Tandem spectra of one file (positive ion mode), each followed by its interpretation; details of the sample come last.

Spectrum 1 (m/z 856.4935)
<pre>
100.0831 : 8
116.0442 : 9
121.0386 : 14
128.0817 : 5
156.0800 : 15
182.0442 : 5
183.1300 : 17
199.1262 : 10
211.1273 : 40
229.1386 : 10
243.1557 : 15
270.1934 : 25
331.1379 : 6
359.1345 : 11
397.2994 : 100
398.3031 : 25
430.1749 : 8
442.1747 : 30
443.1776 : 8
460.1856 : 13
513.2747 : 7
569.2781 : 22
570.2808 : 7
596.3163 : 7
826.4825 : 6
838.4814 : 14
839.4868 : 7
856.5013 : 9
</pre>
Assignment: Neutral losses: H2O to 838.4814. Low-mass fragments fit 128.0817 C5H10N3O+. Elutes at 186 s.

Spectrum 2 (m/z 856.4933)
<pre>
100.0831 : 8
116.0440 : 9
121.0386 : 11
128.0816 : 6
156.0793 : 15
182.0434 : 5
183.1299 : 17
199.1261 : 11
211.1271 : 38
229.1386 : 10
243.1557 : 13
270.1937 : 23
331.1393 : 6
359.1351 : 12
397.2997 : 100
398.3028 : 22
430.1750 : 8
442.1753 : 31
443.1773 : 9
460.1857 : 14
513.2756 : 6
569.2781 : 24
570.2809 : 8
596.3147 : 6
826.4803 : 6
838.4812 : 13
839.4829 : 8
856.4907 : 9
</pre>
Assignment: Neutral losses: H2O to 838.4812. Low-mass fragments fit 128.0816 C5H10N3O+. Elutes at 188 s.

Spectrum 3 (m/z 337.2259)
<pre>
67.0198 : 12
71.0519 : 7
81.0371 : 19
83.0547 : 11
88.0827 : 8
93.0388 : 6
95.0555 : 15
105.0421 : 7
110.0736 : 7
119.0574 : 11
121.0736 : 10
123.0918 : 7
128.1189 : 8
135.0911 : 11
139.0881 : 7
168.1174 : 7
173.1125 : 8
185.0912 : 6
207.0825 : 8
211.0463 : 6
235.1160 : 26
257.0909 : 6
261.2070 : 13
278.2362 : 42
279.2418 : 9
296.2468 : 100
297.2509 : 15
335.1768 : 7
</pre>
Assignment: Low-mass fragments fit 135.0911 C8H11N2+, 123.0918 C7H11N2+. Elutes at 191 s.

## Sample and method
Organism or sample type: Lyngbya sp.
MS platform: impact HD
Sample: material: cyanobacterial biomass; setting: Papua New Guinea; latitude and longitude as deposited: 4.27 S, 152.34 E; extract: dichloromethane-methanol (2:1); shrimp association: shrimp
Dataset: Moorena bouillonii extracts
Accession: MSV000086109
